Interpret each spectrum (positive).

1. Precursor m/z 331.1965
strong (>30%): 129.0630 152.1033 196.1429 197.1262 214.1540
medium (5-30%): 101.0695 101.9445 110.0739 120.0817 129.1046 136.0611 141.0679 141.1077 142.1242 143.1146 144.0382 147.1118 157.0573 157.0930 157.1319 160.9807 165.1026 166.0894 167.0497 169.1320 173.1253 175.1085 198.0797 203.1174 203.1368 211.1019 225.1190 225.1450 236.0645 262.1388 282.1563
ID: Low-mass fragments fit 147.1118 C6H15N2O2+, 101.0695 C4H9N2O+. tR 38 s.

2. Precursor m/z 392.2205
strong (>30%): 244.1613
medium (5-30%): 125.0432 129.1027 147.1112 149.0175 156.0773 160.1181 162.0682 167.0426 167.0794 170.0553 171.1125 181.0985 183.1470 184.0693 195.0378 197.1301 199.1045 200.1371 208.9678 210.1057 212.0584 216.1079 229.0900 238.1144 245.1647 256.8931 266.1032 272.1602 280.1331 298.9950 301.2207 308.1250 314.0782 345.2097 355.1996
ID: Low-mass fragments fit 147.1112 C6H15N2O2+, 129.1027 C6H13N2O+. tR 122 s.

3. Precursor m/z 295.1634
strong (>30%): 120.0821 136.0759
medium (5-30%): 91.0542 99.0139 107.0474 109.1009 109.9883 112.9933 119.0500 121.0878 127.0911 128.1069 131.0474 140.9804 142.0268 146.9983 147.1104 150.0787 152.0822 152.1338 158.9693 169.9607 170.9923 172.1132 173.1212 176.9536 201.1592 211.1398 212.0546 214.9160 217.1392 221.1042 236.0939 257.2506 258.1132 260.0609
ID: The ion is C15H23N2O4+. This scan alone may not settle the call. tR 131 s.

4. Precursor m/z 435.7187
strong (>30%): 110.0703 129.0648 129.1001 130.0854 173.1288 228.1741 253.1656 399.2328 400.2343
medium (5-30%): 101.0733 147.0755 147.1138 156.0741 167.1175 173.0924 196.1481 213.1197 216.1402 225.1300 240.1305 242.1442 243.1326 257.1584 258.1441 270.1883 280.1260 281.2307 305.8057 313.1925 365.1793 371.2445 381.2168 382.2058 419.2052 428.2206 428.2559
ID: Low-mass fragments fit 167.1175 C9H15N2O+, 147.0755 C5H11N2O3+, 129.0648 C5H9N2O2+, 110.0703 C5H8N3+. tR 152 s.

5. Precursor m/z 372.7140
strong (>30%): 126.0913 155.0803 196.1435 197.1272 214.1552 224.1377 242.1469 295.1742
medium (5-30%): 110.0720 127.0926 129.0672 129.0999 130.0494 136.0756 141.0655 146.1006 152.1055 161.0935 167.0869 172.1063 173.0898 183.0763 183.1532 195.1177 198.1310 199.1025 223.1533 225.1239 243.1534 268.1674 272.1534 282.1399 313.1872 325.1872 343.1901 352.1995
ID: Low-mass fragments fit 136.0756 C8H10NO+, 130.0494 C5H8NO3+, 126.0913 C7H12NO+. tR 165 s.

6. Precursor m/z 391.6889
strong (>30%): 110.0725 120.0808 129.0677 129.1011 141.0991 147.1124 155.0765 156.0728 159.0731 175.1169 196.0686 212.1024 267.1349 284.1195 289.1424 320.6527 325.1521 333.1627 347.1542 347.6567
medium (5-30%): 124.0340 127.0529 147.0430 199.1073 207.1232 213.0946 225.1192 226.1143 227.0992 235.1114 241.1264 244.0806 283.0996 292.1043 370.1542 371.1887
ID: Low-mass fragments fit 127.0529 C10H7+, 120.0808 C8H10N+. tR 165 s.

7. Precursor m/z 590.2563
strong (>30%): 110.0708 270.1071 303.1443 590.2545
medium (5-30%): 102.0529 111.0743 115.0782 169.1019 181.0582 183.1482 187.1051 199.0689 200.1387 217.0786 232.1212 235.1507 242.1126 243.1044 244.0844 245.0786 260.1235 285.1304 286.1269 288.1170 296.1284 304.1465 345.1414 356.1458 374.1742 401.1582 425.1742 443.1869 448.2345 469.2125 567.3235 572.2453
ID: Likely formula C26H35N7O9 ([M+H]+, ion C26H36N7O9+). This scan alone may not settle the call. (p = 0.90). tR 168 s.
Structure candidates for C26H35N7O9 [M+H]+, most likely first: CC(NC(=O)C(CO)NC(=O)C(N)CCC(=O)O)C(=O)NC(Cc1cnc[nH]1)C(=O)NC(Cc1ccccc1)C(=O)O (in silico): 0.17 | not listed: 0.83
Peaks: m/z 590.2545 C26H36N7O9+ (precursor) | m/z 572.2453 C26H34N7O8+ (H2O lost) | m/z 469.2125 C20H31N5O8+• | m/z 448.2345 C25H30N5O3+ | m/z 443.1869 C17H27N6O8+ | m/z 425.1742 C17H25N6O7+ | m/z 244.0844 C16H10N3+ | m/z 235.1507 C7H19N6O3+ | m/z 232.1212 C13H16N2O2+• | m/z 217.0786 C6H11N5O4+• | m/z 200.1387 C9H18N3O2+ | m/z 183.1482 C10H19N2O+ | m/z 110.0708 C5H8N3+

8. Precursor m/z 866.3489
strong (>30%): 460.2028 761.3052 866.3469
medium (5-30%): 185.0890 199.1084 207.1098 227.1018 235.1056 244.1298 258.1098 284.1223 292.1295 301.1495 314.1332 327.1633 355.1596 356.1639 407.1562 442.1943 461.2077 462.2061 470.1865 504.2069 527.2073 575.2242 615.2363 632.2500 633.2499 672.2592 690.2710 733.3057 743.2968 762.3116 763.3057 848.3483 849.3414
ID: Tentative composition C36H52N9O16+. (p = 0.65). tR 171 s.
Peaks: m/z 866.3469 C36H52N9O16+ (precursor) | m/z 761.3052 C33H45N8O13+ | m/z 733.3057 C31H49N4O16+ | m/z 244.1298 C11H14N7+ | m/z 199.1084 C12H13N3+•

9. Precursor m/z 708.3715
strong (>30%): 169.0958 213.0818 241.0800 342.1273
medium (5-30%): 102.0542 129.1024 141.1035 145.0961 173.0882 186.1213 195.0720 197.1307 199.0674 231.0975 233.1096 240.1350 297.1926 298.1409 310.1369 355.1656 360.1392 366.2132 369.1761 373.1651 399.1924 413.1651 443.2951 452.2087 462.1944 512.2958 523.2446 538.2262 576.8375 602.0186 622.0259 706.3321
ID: Low-mass fragments fit 145.0961 C6H13N2O2+, 129.1024 C6H13N2O+, 102.0542 C4H8NO2+. tR 177 s.

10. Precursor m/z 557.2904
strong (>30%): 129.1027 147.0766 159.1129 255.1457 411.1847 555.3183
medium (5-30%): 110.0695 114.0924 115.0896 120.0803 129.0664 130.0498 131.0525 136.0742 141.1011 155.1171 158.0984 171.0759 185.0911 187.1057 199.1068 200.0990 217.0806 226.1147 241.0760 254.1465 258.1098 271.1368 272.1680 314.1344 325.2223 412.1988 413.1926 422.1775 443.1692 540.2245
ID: Low-mass fragments fit 130.0498 C5H8NO3+, 129.1027 C6H13N2O+, 120.0803 C8H10N+. tR 179 s.

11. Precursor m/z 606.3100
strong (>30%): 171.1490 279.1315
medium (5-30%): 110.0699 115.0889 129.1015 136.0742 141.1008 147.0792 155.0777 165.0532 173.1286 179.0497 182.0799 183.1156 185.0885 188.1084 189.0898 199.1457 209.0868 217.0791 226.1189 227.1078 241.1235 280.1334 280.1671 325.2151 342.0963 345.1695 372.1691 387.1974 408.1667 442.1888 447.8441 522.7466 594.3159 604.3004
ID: Likely formula C29H43N5O9 ([M+H]+, ion C29H44N5O9+). This scan alone may not settle the call. (p = 0.78). tR 185 s.
Structure candidates for C29H43N5O9 [M+H]+, most likely first: CC(C)C(N)C(=O)NC(C(=O)NC(CCC(=O)O)C(=O)N1CCCC1C(=O)NC(Cc1ccc(O)cc1)C(=O)O)C(C)C (in silico): 0.12 | CC(C)CC(NC(=O)C(C)(C)N)C(=O)NC(CCC(=O)O)C(=O)N1CCCC1C(=O)NC(Cc1ccc(O)cc1)C(=O)O (in silico): 0.03 | not listed: 0.85
Peaks: m/z 442.1888 C18H28N5O8+ | m/z 387.1974 C19H31O8+ | m/z 372.1691 C11H26N5O9+ | m/z 345.1695 C20H25O5+ | m/z 342.0963 C18H16NO6+ | m/z 325.2151 C22H29O2+ | m/z 280.1671 C19H22NO+ | m/z 279.1315 C14H19N2O4+ | m/z 217.0791 C6H11N5O4+• | m/z 209.0868 C5H13N4O5+ | m/z 189.0898 C12H13O2+ | m/z 183.1156 C14H15+ | m/z 182.0799 C9H12NO3+ | m/z 173.1286 C8H17N2O2+ | m/z 171.1490 C9H19N2O+ | m/z 165.0532 C9H9O3+ | m/z 147.0792 C10H11O+ | m/z 141.1008 C7H13N2O+ | m/z 136.0742 C8H10NO+ | m/z 129.1015 C6H13N2O+ | m/z 110.0699 C5H8N3+

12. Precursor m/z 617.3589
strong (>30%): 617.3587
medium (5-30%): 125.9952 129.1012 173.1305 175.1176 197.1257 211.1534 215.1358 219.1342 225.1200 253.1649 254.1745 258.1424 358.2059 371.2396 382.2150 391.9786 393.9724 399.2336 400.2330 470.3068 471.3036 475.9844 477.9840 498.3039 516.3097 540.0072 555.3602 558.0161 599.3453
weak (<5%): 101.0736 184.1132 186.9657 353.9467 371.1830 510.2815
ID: Tentative composition C26H49N8O9+. (p = 0.68). tR 192 s.
Peaks: m/z 617.3587 C26H49N8O9+ (precursor) | m/z 599.3453 C26H47N8O8+ (H2O lost) | m/z 555.3602 C25H47N8O6+ (CH2O3 lost) | m/z 516.3097 C22H42N7O7+ | m/z 400.2330 C20H34NO7+ | m/z 382.2150 C15H32N3O8+ | m/z 254.1745 C14H24NO3+ | m/z 211.1534 C10H19N4O+ | m/z 175.1176 C6H15N4O2+ | m/z 173.1305 C13H17+ | m/z 129.1012 C6H13N2O+

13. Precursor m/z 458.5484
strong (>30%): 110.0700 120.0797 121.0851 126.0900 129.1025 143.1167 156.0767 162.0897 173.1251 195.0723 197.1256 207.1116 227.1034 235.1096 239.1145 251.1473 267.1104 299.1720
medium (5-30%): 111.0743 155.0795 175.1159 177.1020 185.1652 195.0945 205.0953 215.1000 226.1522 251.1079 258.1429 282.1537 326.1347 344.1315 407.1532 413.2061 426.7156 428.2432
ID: Low-mass fragments fit 129.1025 C6H13N2O+, 121.0851 C5H13O3+, 120.0797 C8H10N+. tR 192 s.

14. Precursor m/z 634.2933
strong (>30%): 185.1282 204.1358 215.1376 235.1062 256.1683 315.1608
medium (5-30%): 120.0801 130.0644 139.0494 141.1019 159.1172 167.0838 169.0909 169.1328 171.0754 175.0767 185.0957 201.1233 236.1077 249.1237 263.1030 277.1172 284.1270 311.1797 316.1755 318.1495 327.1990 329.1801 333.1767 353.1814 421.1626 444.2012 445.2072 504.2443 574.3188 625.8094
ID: Low-mass fragments fit 159.1172 C12H15+, 139.0494 C6H7N2O2+, 130.0644 C9H8N+, 120.0801 C8H10N+. tR 193 s.

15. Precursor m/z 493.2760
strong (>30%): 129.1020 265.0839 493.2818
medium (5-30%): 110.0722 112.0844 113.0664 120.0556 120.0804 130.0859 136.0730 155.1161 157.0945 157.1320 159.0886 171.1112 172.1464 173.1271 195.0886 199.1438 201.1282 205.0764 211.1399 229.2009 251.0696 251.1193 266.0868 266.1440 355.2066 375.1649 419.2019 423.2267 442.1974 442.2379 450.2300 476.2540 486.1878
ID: Tentative composition C28H37N4O4+. This scan alone may not settle the call. (p = 0.72). tR 197 s.
Structure candidates for C28H36N4O4 [M+H]+, most likely first: O=C1C2c3cc(ccc3OC2c2ccc(O)cc2)C2CC(O)=NCCCN1CCCCNCCCN2: 0.22 | O=C1CC2NCCCNCCCCN(CCCN1)C(=O)C=Cc1ccc(O)c(c1)Oc1ccc2cc1: 0.07 | O=C1CC2NCCCNCCCCN(CCCN1)C(=O)C1c3c(cccc32)OC1c1ccc(O)cc1: 0.07 | O=C1CC2NCCCCNCCCN(CCCN1)C(=O)C1c3cc2ccc3OC1c1ccc(O)cc1: 0.04 | not listed: 0.60
Peaks: m/z 493.2818 C28H37N4O4+ (precursor) | m/z 476.2540 C28H34N3O4+ (NH3 lost) | m/z 423.2267 C25H31N2O4+ (C3H6N2 lost) | m/z 265.0839 C17H13O3+ | m/z 251.0696 C16H11O3+ | m/z 229.2009 C11H25N4O+ | m/z 211.1399 C6H19N4O4+ | m/z 205.0764 C14H9N2+ | m/z 199.1438 C10H19N2O2+ | m/z 195.0886 C10H13NO3+• | m/z 173.1271 C8H17N2O2+ | m/z 171.1112 C8H15N2O2+ | m/z 157.1320 C8H17N2O+ | m/z 155.1161 C8H15N2O+ | m/z 130.0859 C6H12NO2+ | m/z 129.1020 C6H13N2O+ | m/z 120.0804 C8H10N+ | m/z 120.0556 C6H6N3+

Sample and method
Sample origin: Mus musculus
Acquired on: maXis
Preparation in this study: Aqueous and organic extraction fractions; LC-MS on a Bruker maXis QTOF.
Extract: aqueous
Study: Mouse dataset
